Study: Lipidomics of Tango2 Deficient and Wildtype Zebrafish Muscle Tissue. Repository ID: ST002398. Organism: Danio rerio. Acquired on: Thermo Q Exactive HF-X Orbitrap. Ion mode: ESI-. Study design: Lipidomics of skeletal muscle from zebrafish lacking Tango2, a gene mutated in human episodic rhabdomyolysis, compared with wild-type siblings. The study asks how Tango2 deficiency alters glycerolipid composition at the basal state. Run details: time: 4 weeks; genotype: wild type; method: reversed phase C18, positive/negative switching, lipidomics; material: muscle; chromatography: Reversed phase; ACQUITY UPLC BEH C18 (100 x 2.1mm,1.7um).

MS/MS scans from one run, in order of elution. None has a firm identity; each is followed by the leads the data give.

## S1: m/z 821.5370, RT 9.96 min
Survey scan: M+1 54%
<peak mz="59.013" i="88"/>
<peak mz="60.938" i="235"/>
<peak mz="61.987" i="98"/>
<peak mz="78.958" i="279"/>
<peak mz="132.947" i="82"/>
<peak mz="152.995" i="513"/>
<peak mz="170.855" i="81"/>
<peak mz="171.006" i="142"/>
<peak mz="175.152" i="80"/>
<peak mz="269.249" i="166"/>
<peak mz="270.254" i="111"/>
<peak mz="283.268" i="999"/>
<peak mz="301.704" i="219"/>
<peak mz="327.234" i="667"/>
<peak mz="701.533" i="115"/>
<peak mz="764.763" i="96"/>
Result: Tentative composition C46H78O10P-. A better scan would help confirm this.

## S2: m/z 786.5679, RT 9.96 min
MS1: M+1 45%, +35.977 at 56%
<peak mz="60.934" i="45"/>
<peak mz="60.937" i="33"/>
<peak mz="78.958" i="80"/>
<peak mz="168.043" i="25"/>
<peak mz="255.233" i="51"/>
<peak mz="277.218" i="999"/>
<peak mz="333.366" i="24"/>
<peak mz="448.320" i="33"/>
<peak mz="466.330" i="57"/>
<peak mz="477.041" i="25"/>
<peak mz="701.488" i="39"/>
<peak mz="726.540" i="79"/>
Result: Tentative composition C43H81NO9P-. Another ion of the same compound would help confirm this. Confidence 0.72.
Peak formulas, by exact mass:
  m/z 277.218 C18H29O2-

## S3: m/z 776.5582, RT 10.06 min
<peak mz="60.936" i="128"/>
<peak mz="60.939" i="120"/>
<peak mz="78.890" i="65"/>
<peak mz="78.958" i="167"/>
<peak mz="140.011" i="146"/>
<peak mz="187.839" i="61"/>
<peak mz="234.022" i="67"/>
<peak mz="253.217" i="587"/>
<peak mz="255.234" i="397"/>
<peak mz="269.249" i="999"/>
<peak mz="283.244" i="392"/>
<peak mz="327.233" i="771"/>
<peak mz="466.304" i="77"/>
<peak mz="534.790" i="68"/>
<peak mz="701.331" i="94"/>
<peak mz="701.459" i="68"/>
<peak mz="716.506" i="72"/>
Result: Tentative composition C45H79NO7P-. Confidence 0.69. The spectrum may be mixed.
Peak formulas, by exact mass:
  m/z 716.506 C42H71NO6P- (C3H8O lost)
  m/z 327.233 C22H31O2-
  m/z 283.244 C21H31-
  m/z 269.249 C17H33O2-
  m/z 255.234 C16H31O2-
  m/z 253.217 C16H29O2-
  m/z 140.011 C6H4O4-•

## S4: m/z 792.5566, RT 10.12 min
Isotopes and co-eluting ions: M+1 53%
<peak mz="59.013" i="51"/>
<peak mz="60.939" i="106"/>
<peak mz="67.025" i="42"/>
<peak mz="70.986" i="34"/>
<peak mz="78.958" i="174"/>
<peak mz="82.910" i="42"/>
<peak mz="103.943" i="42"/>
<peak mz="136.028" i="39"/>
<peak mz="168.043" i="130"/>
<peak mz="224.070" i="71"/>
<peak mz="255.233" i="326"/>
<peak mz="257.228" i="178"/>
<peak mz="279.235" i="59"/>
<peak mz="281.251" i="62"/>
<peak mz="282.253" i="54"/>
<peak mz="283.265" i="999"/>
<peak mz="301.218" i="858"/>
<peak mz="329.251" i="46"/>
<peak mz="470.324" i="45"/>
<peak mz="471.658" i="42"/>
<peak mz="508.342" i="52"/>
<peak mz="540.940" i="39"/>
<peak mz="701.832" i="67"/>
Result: Likely formula C45H80NO8P ([M-H]-, ion C45H79NO8P-). Confidence 0.82.
Peak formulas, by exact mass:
  m/z 508.342 C25H51NO7P-
  m/z 329.251 C22H33O2-
  m/z 301.218 C20H29O2-
  m/z 283.265 C18H35O2-
  m/z 281.251 C18H33O2-
  m/z 279.235 C18H31O2-
  m/z 257.228 C19H29-
  m/z 224.070 C7H15NO5P-
  m/z 168.043 C4H11NO4P-

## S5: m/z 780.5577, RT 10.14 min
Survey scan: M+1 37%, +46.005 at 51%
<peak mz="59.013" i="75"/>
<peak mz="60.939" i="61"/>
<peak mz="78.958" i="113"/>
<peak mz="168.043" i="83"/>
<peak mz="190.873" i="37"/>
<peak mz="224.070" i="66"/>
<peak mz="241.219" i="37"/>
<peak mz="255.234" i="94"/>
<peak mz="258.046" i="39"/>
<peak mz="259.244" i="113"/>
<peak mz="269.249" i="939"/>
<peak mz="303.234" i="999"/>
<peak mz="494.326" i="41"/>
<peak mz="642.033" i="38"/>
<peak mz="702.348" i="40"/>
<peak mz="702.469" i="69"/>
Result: Likely formula C44H80NO8P ([M-H]-, ion C44H79NO8P-). Confidence 0.78.
Peak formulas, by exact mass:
  m/z 494.326 C24H49NO7P-
  m/z 303.234 C20H31O2-
  m/z 269.249 C17H33O2-
  m/z 259.244 C19H31-
  m/z 255.234 C16H31O2-
  m/z 224.070 C7H15NO5P-
Structure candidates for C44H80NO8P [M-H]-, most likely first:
  CCCCCC=CCC=CCC=CCC=CCCCC(=O)OC(COC(=O)CCCCCCCCCCCCCCCC)COP(=O)(O)OCCN(C)C (in silico) (12%)
  CCCCCC=CCC=CCC=CCC=CCCCC(=O)OCC(COP(=O)(O)OCCN(C)C)OC(=O)CCCCCCCCCCCCCCCC (in silico) (4%)
  something else (84%)

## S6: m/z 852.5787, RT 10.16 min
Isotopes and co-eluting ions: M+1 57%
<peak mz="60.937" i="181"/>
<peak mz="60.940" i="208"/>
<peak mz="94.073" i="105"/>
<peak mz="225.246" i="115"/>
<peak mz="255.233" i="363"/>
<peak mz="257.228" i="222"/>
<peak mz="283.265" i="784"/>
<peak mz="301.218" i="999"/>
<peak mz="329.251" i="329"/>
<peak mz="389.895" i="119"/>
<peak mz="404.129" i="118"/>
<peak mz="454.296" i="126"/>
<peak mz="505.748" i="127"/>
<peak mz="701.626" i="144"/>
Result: Tentative composition C47H83NO10P-. Another ion of the same compound would help confirm this. Confidence 0.69.
Peak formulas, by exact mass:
  m/z 454.296 C21H45NO7P-
  m/z 404.129 C20H23NO6P-
  m/z 301.218 C20H29O2-
  m/z 283.265 C18H35O2-
  m/z 257.228 C19H29-
  m/z 255.233 C16H31O2-

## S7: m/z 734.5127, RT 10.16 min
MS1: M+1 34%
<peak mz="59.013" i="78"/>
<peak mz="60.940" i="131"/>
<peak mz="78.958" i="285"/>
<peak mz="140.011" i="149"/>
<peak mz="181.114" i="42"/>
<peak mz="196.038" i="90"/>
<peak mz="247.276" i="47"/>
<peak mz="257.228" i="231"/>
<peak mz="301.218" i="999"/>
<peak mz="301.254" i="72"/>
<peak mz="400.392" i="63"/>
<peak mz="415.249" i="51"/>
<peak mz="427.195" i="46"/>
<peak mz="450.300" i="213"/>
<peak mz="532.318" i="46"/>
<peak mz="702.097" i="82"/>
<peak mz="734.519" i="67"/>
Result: Tentative composition C42H73NO7P-.
Peak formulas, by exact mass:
  m/z 734.519 C42H73NO7P- precursor
  m/z 450.300 C22H45NO6P-
  m/z 301.254 C21H33O-
  m/z 301.218 C20H29O2-
  m/z 257.228 C19H29-
  m/z 196.038 C5H11NO5P-
  m/z 140.011 C6H4O4-•

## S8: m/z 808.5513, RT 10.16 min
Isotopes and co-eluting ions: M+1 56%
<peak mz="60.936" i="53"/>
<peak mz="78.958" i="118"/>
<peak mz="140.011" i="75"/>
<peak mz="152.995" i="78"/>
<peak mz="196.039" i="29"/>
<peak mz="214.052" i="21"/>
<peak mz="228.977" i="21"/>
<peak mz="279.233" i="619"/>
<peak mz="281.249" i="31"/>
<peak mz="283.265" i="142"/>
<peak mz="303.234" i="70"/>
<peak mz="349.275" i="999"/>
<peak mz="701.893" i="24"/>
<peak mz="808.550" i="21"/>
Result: Likely the lipid PE 40:5;O (C45H80NO9P, [M-H]-). Confidence 0.85.
Peak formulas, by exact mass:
  m/z 808.550 C45H79NO9P- precursor
  m/z 349.275 C22H37O3-
  m/z 303.234 C20H31O2-
  m/z 283.265 C18H35O2-
  m/z 279.233 C18H31O2-
  m/z 152.995 C3H6O5P-
  m/z 140.011 C2H7NO4P-

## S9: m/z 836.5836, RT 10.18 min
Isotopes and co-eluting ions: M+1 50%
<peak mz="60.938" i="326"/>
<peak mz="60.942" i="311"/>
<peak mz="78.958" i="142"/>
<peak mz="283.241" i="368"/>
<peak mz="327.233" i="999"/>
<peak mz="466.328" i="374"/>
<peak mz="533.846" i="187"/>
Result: The ion is C47H83NO9P-. A better scan would help confirm this.

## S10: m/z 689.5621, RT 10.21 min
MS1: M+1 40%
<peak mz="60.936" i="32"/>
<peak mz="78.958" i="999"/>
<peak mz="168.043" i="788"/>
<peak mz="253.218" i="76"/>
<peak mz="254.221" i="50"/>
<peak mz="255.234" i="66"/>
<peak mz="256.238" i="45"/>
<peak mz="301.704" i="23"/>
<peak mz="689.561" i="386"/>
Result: Tentative composition C38H78N2O6P-. Another ion of the same compound would help confirm this.

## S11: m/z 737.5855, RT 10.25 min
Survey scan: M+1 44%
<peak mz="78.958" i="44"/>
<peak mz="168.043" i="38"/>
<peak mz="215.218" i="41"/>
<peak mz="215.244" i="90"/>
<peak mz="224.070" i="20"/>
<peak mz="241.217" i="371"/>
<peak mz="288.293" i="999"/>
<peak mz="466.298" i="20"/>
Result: Tentative formulas, best first: C46H77N2O5- (score 0.10, explains 69%).

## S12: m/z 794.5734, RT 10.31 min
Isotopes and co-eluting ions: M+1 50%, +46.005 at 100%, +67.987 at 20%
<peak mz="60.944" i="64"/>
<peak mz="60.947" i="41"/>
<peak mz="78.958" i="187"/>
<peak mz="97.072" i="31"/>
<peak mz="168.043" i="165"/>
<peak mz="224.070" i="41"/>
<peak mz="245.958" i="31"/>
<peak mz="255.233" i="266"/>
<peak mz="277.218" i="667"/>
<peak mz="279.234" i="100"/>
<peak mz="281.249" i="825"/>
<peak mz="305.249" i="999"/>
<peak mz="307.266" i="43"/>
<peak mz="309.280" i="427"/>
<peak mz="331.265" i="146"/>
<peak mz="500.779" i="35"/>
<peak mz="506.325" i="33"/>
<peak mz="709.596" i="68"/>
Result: Likely formula C45H82NO8P ([M-H]-, ion C45H81NO8P-). Confidence 0.90.
Peak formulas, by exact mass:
  m/z 331.265 C22H35O2-
  m/z 309.280 C20H37O2-
  m/z 307.266 C20H35O2-
  m/z 305.249 C20H33O2-
  m/z 281.249 C18H33O2-
  m/z 279.234 C18H31O2-
  m/z 277.218 C18H29O2-
  m/z 255.233 C16H31O2-
  m/z 224.070 C7H15NO5P-
  m/z 168.043 C8H8O4-•

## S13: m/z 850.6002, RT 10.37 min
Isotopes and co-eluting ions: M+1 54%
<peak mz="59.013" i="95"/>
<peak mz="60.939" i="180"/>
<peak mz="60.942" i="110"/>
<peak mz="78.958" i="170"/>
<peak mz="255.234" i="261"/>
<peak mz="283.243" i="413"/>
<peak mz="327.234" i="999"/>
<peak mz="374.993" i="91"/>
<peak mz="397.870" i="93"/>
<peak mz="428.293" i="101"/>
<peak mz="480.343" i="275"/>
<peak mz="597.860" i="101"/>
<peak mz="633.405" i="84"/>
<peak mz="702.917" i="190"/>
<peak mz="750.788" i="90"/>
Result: Tentative composition C48H85NO9P-.

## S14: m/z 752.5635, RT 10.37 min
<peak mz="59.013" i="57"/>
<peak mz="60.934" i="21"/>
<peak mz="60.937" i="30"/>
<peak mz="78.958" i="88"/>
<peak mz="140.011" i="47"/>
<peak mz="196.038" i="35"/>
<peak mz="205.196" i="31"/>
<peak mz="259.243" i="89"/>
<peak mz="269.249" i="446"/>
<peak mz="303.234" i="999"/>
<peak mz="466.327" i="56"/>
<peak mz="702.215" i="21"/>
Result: Tentative composition C43H79NO7P-. Another ion of the same compound would help confirm this. Confidence 0.72. The spectrum may be mixed.
Peak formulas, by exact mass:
  m/z 303.234 C20H31O2-
  m/z 269.249 C17H33O2-
  m/z 259.243 C19H31-

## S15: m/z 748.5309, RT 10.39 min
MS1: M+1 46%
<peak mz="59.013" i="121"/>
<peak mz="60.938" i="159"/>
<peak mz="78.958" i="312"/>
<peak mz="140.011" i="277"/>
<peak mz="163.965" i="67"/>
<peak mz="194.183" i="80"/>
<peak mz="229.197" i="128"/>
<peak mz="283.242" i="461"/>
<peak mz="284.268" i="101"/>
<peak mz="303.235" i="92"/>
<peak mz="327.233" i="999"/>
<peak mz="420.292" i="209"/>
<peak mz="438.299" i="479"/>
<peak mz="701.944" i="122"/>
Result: The ion is C43H75NO7P-. A better scan would help confirm this.

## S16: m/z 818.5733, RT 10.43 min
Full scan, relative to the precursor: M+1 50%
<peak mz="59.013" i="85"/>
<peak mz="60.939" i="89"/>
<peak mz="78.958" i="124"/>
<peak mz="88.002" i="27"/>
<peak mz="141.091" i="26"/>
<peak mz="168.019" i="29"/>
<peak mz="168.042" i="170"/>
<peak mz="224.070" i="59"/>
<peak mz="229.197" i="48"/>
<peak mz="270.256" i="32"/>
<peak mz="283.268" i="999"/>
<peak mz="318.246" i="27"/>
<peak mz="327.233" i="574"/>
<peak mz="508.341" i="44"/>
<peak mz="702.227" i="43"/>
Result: The ion is C47H81NO8P-. Some main peaks are unassigned, so the spectrum may be mixed.

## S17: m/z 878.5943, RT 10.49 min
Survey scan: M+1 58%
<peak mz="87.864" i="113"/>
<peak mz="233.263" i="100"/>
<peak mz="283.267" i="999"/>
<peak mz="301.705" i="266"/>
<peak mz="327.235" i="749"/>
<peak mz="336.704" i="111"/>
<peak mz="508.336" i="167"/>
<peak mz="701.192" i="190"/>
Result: Tentative composition C49H85NO10P-. Some main peaks are unassigned, so the spectrum may be mixed.

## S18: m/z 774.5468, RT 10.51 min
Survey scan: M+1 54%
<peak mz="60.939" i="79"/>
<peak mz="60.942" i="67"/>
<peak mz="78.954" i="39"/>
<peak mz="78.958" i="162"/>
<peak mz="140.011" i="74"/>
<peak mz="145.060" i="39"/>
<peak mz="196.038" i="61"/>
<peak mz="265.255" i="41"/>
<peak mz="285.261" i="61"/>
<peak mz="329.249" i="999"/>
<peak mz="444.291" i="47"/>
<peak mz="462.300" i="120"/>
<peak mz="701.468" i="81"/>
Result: Tentatively the lipid PE O-40:7 (C45H78NO7P, [M-H]-). Confidence 0.53.
Peak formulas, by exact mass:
  m/z 462.300 C23H45NO6P-
  m/z 444.291 C23H43NO5P-
  m/z 329.249 C22H33O2-
  m/z 285.261 C21H33-
  m/z 265.255 C18H33O-

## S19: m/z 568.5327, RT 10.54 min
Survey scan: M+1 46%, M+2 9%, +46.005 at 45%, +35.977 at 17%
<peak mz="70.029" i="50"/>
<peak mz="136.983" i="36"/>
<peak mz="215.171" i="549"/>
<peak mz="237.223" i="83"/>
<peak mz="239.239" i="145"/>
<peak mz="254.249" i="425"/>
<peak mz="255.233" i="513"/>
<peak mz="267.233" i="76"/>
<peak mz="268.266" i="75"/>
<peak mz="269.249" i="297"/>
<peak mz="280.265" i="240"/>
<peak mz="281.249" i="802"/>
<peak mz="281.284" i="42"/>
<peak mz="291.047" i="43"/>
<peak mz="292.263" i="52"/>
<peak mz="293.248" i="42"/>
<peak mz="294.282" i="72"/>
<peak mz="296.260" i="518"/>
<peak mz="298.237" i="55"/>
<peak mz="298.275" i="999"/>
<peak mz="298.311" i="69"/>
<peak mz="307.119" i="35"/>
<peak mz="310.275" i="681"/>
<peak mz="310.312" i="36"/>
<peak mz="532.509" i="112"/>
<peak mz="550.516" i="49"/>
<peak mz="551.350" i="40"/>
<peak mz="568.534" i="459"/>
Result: Likely formula C35H71NO4 ([M-H]-, ion C35H70NO4-). Confidence 0.96.
Peak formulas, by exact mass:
  m/z 568.534 C35H70NO4- precursor
  m/z 310.275 C19H36NO2-
  m/z 298.275 C18H36NO2-
  m/z 296.260 C18H34NO2-
  m/z 294.282 C19H36NO-
  m/z 281.249 C18H33O2-
  m/z 280.265 C18H34NO-
  m/z 269.249 C17H33O2-
  m/z 268.266 C17H34NO-
  m/z 267.233 C17H31O2-
  m/z 255.233 C16H31O2-
  m/z 254.249 C16H32NO-
  m/z 239.239 C16H31O-
  m/z 237.223 C16H29O-
